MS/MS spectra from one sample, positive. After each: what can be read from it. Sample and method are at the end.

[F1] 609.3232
180.104;999 [C10H14NO2+]
181.108;108
182.081;70 [C9H12NO3+]
287.134;51 [C11H19N4O5+]
303.171;273 [C17H23N2O3+]
304.173;60
484.244;63 [C26H34N3O6+]
Result: Likely formula C33H44N4O7 ([M+H]+, ion C33H45N4O7+). Retention 4.7 min.
Candidates for C33H44N4O7 [M+H]+, with the chance of each: CCC1=C(C)C(Cc2[nH]c(Cc3[nH]c(CC4NC(=O)C(C)=C4CCO)c(C)c3CCC(=O)O)c(CCC(=O)O)c2C)NC1=O: 0.30; CC=C1C(=O)NC(Cc2[nH]c(Cc3[nH]c(=CC4NC(=O)C(C)C4CC)c(=CO)c3CCC(=O)O)c(CCC(=O)O)c2C)C1C: 0.04; CCC1C(=O)NC(Cc2[nH]c(Cc3[nH]c(C=C4NC(=O)C(C)C4CC)c(C)c3CCC(=O)O)c(CCC(=O)O)c2C)C1=CO: 0.04; other: 0.62

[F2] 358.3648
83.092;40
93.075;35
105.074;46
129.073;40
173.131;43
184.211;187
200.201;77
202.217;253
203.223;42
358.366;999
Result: Tentative composition C22H48NO2+. Retention 4.7 min.

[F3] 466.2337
86.101;147
112.079;227
120.086;185
169.136;226
172.119;121
181.134;829 [C10H17N2O+]
225.160;999 [C12H21N2O2+]
228.046;378
273.164;201
279.168;139
Result: Likely formula C23H35N3O5S ([M+H]+, ion C23H36N3O5S+). This scan alone may not settle the call. Retention 4.8 min.

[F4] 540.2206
317.174;133
331.083;71
401.190;999 [C19H31NO6S+•]
402.196;232
403.194;43
Result: Tentative composition C24H39NNaO9S+. Another ion of the same compound would help confirm this. Retention 4.8 min.

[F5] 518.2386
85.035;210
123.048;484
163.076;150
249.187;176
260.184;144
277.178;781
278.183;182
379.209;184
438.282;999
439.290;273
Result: Tentative composition C24H40NO9S+. This scan alone may not settle the call. Retention 4.8 min.

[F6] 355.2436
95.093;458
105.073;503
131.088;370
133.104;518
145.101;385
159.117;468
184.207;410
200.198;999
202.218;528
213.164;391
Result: By mass alone: 159.117 C12H15+, 145.101 C11H13+. Retention 4.8 min.

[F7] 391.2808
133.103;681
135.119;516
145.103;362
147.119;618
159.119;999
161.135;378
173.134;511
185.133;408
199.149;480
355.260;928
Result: Composition C24H39O4+; not identified further. This scan alone may not settle the call. Some main peaks are unassigned, so the spectrum may be mixed. Retention 4.9 min.

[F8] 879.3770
177.056;721 [C10H9O3+]
291.132;468 [C10H19N4O6+]
355.262;999
356.264;347
373.273;690
431.279;503
439.187;620 [C24H27N2O6+]
703.334;768
704.335;309
879.385;404 [precursor]
Result: Likely formula C48H54N4O12 ([M+H]+, ion C48H55N4O12+). This scan alone may not settle the call. Retention 5.0 min.

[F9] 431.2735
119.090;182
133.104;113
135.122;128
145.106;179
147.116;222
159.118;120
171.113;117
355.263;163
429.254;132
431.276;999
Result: Tentative composition C24H40NaO5+. Retention 5.0 min.

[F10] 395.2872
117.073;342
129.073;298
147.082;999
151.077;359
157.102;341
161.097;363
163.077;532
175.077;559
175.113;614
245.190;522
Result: By mass alone: 157.102 C12H13+. Retention 5.0 min.

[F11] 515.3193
112.115;207
116.075;60
146.098;203
229.157;64
259.179;999 [C16H23N2O+]
260.183;210
287.174;242 [C17H23N2O2+]
288.176;46
Result: Likely formula C28H42N4O5 ([M+H]+, ion C28H43N4O5+). Retention 5.1 min.

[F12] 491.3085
130.088;427
183.186;405 [C11H23N2+]
210.148;345 [C12H20NO2+]
234.148;270 [C14H20NO2+]
246.150;241 [C15H20NO2+]
255.171;999 [C13H23N2O3+]
327.195;450 [C21H27O3+]
342.203;237 [C18H30O6+•]
404.227;272
473.296;615
Result: Likely formula C27H42N2O6 ([M+H]+, ion C27H43N2O6+). This scan alone may not settle the call. Retention 5.1 min.

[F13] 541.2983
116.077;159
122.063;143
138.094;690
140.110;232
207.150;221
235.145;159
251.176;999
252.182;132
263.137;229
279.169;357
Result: Not annotated. Retention 5.1 min.

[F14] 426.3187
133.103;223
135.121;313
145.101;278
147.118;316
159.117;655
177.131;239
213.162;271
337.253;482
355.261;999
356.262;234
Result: Composition C24H44NO5+; not identified further. This scan alone may not settle the call. Retention 5.2 min.

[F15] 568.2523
107.013;78
109.107;62
119.092;52
345.200;125
355.263;135
356.264;67
411.216;53
429.220;999 [C21H35NO6S+•]
430.229;250 [C21H36NO6S+]
488.299;62 [C26H43NNaO6+]
Result: Likely formula C26H43NO9S ([M+Na]+, ion C26H43NNaO9S+). Another ion of the same compound would help confirm this. Retention 5.2 min.

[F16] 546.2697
85.033;168
123.048;378 [C4H11O2S+]
147.047;152 [C6H11O2S+]
277.215;95 [C18H29O2+]
305.208;604
306.218;160 [C19H30O3+•]
466.315;999 [C26H44NO6+]
467.320;218
527.342;117
544.274;100
Result: Likely formula C26H43NO9S ([M+H]+, ion C26H44NO9S+). Retention 5.2 min.
Candidates for C26H43NO9S [M+H]+, with the chance of each: C[N+](C)(C)CC(CC(=O)[O-])OC(=O)CCCCCCCCCCCCc1cc(O)cc(OS(=O)(=O)O)c1 (in silico): 0.22; other: 0.78

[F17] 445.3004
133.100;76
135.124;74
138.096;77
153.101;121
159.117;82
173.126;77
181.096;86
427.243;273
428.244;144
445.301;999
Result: By mass alone: 159.117 C12H15+. Retention 5.3 min.

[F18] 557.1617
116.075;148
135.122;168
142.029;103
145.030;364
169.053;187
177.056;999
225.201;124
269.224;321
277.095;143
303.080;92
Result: Tentative composition C28H29O12+. This scan alone may not settle the call. Retention 5.3 min.

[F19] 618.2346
148.006;808 [C4H6NO3S+]
180.106;227 [C7H18NO2S+]
202.085;236
393.234;196
395.257;516
477.992;213
484.247;999
502.257;743
520.265;610
540.005;449
Result: Tentative composition C26H45NNaO10S2+. Retention 5.4 min.
Candidates for C26H45NO10S2 [M+Na]+, with the chance of each: 3-Sulfocholyltaurine, CC(CCC(=O)NCCS(=O)(=O)O)C1CCC2C3C(O)CC4CC(OS(=O)(=O)O)CCC4(C)C3CC(O)C12C: 0.20; other: 0.80

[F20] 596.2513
126.024;240
180.103;999 [C10H14NO2+]
208.063;209 [C7H14NO4S+]
213.163;132 [C16H21+]
227.141;228
319.242;182 [C24H31+]
337.252;440 [C24H33O+]
338.258;130
462.266;670
463.267;246
Result: [M+H]+ of C26H45NO10S2; a weak lead is 3-Sulfocholyltaurine, CC(CCC(=O)NCCS(=O)(=O)O)C1CCC2C3C(O)CC4CC(OS(=O)(=O)O)CCC4(C)C3CC(O)C12C or something close to it. Retention 5.4 min.
Candidates for C26H45NO10S2 [M+H]+, with the chance of each: 3-Sulfocholyltaurine, CC(CCC(=O)NCCS(=O)(=O)O)C1CCC2C3C(O)CC4CC(OS(=O)(=O)O)CCC4(C)C3CC(O)C12C: 0.24; CC(CCC(=O)NCCS(=O)(=O)O)C1CCC2C3C(OS(=O)(=O)O)CC4CC(O)CCC4(C)C3CC(O)C12C: 0.06; other: 0.70

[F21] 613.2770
162.059;273 [C6H12NO2S+]
208.057;146
337.247;313
338.262;147
393.234;190 [C19H37O6S+]
411.248;226
462.267;999 [C22H40NO9+]
463.267;375
480.270;171
536.257;272
Result: Tentative composition C26H49N2O10S2+. Retention 5.4 min.
Candidates for C26H45NO10S2 [M+NH4]+, with the chance of each: 3-Sulfocholyltaurine, CC(CCC(=O)NCCS(=O)(=O)O)C1CCC2C3C(O)CC4CC(OS(=O)(=O)O)CCC4(C)C3CC(O)C12C: 0.22; other: 0.78

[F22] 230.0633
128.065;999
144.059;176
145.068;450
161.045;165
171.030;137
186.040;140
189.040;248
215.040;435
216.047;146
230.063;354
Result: Tentative composition C13H12NOS+. This spectrum alone may not be enough to confirm it. Retention 5.4 min.

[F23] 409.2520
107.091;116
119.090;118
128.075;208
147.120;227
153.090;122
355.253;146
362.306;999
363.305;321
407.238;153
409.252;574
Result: Unknown. Retention 5.5 min.

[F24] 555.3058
85.033;413
144.103;435 [C7H14NO2+]
148.099;184 [C9H12N2+•]
183.066;271 [C9H11O4+]
231.175;207 [C16H23O+]
274.110;176
333.204;533
394.289;225
513.362;203
555.305;999 [precursor]
Result: Tentative composition C26H48N2NaO7S+. Another ion of the same compound would help confirm this. Retention 5.5 min.

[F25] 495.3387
128.074;237
128.111;374
149.097;211 [C10H13O+]
166.162;193
183.185;466 [C11H23N2+]
210.152;195
255.171;999 [C13H23N2O3+]
263.084;245
333.238;187 [C16H33N2O5+]
334.232;238
Result: Tentative composition C27H47N2O6+. This scan alone may not settle the call. Retention 5.5 min.

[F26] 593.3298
124.079;42
180.103;999 [C10H14NO2+]
181.107;116
303.169;479 [C17H23N2O3+]
304.173;102
343.164;104
344.171;69
468.247;86 [C26H34N3O5+]
Result: Tentatively Urobilinogen, CCC1=C(C)C(Cc2[nH]c(Cc3[nH]c(CC4NC(=O)C(C)=C4CC)c(C)c3CCC(=O)O)c(CCC(=O)O)c2C)NC1=O (C33H44N4O6, [M+H]+). Retention 5.6 min.
Candidates for C33H44N4O6 [M+H]+, with the chance of each: Urobilinogen, CCC1=C(C)C(Cc2[nH]c(Cc3[nH]c(CC4NC(=O)C(C)=C4CC)c(C)c3CCC(=O)O)c(CCC(=O)O)c2C)NC1=O: 0.65; CCC1=C(C)C(Cc2[nH]c(Cc3[nH]c(CC4NC(=O)C(CC)=C4C)c(C)c3CCC(=O)O)c(CCC(=O)O)c2C)NC1=O: 0.06; other: 0.29

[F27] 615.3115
180.104;105
202.084;518 [C10H13NNaO2+]
203.089;88
313.151;999
314.155;142
315.164;136 [C11H24N4NaO5+]
325.152;400
326.154;76
462.266;68 [C29H36NO4+]
615.312;126 [precursor]
Result: Tentatively Urobilinogen, CCC1=C(C)C(Cc2[nH]c(Cc3[nH]c(CC4NC(=O)C(C)=C4CC)c(C)c3CCC(=O)O)c(CCC(=O)O)c2C)NC1=O (C33H44N4O6, [M+Na]+). Retention 5.6 min.
Candidates for C33H44N4O6 [M+Na]+, with the chance of each: Urobilinogen, CCC1=C(C)C(Cc2[nH]c(Cc3[nH]c(CC4NC(=O)C(C)=C4CC)c(C)c3CCC(=O)O)c(CCC(=O)O)c2C)NC1=O: 0.56; CCC1=C(C)C(Cc2[nH]c(Cc3[nH]c(CC4NC(=O)C(CC)=C4C)c(C)c3CCC(=O)O)c(CCC(=O)O)c2C)NC1=O: 0.16; other: 0.28

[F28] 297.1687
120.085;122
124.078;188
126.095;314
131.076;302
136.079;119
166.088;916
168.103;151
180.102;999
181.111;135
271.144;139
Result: Tentative composition C16H25O5+. This spectrum alone may not be enough to confirm it. Some main peaks are unassigned, so the spectrum may be mixed. Retention 5.7 min.

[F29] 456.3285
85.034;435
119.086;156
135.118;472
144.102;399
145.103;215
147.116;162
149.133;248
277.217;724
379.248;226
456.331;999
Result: Tentatively the lipid CAR 18:2;O2 (C25H45NO6, [M+H]+). Retention 5.7 min.

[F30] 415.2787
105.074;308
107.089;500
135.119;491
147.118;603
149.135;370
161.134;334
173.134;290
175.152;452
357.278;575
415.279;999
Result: Likely ChenoDeoxyCholic acid, CC(CCC(=O)O)C1CCC2C3C(O)CC4CC(O)CCC4(C)C3CCC12C or a close isomer (C24H40O4, [M+Na]+). Retention 5.8 min.

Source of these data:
Species: Mus musculus
Acquired on: maXis 4G
Preparation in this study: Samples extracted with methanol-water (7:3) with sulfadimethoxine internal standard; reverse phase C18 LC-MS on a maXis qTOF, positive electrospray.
Sample metadata: material: feces; time: time point 2; treatment: vehicle; extract: methanol-water (7:3)
Title: Bile acids gavage experiment
Accession: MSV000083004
